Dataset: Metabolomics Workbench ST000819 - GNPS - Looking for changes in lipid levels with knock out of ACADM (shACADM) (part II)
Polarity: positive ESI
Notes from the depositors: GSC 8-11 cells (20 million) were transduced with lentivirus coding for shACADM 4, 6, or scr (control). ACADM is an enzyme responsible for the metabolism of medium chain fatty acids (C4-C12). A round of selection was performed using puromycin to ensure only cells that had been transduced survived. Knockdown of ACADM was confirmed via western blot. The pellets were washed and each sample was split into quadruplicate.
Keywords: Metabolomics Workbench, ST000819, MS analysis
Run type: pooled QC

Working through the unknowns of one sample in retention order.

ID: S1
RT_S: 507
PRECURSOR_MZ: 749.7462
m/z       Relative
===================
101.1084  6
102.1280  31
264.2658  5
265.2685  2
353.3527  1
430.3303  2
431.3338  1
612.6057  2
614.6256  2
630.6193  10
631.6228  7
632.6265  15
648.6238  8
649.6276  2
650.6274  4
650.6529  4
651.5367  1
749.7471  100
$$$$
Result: By mass alone: 102.1280 C6H16N+, 101.1084 C5H13N2+. Candidate ion formulas, none certain: C48H97N2O3+, score 0.13. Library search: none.

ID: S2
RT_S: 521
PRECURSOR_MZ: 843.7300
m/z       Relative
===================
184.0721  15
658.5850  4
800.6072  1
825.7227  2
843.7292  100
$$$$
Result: Composition C49H100N2O6P+; not identified further. Class: Sphingolipids. Confidence 0.95.
Annotated peaks: 184.0721 = C5H15NO4P+ | 825.7227 = C49H98N2O5P+ loss of H2O | 843.7292 = C49H100N2O6P+ precursor

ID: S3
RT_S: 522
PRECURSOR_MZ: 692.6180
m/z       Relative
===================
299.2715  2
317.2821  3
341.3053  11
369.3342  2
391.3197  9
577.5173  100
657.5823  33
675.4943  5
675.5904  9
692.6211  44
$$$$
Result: C43H82NO5+; most likely C43H78O5 as [M+NH4]+. No structure assigned. A better scan would help confirm this. Confidence 0.92.
Annotated peaks: 341.3053 = C21H41O3+ | 391.3197 = C25H43O3+ | 577.5173 = C37H69O4+ | 657.5823 = C43H77O4+ loss of H2O + NH3 | 675.5904 = C43H79O5+ loss of NH3 | 692.6211 = C43H82NO5+ precursor

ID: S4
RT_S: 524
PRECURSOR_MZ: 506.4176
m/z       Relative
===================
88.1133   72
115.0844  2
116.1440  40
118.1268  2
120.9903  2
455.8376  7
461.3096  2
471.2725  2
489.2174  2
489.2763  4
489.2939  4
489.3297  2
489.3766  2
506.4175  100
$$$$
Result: By mass alone: 116.1440 C7H18N+, 88.1133 C5H14N+. Candidate ion formulas, none certain: C31H56NO4+, score 0.28. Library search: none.

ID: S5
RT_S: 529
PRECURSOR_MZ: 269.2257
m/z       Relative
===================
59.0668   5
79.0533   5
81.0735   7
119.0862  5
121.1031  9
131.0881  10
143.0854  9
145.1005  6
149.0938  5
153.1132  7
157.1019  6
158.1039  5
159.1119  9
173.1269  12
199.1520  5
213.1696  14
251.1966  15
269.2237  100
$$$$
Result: Best ion formula, uncertain: C20H29+.

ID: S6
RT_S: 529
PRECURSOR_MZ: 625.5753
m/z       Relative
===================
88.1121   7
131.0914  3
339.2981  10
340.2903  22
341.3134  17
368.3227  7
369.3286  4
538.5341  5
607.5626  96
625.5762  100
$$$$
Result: Best ion formula, uncertain: C39H77O5+.
Annotated peaks: 607.5626 = C39H75O4+ loss of H2O | 625.5762 = C39H77O5+ precursor

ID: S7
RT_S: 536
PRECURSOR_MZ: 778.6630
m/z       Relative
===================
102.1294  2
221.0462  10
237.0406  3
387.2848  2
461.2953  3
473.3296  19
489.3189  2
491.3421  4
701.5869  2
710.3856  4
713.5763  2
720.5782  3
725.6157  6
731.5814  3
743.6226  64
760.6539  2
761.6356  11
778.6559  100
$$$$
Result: Losses from the precursor: NH3 to 761.6356, H2O + NH3 to 743.6226. No formula scored well. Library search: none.

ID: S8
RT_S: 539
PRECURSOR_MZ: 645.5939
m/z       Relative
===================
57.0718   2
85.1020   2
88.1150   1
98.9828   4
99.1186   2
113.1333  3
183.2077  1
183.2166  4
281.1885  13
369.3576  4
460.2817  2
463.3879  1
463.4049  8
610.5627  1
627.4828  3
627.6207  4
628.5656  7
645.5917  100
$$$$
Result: Composition C39H82O4P+; not identified further. A better scan would help confirm this.
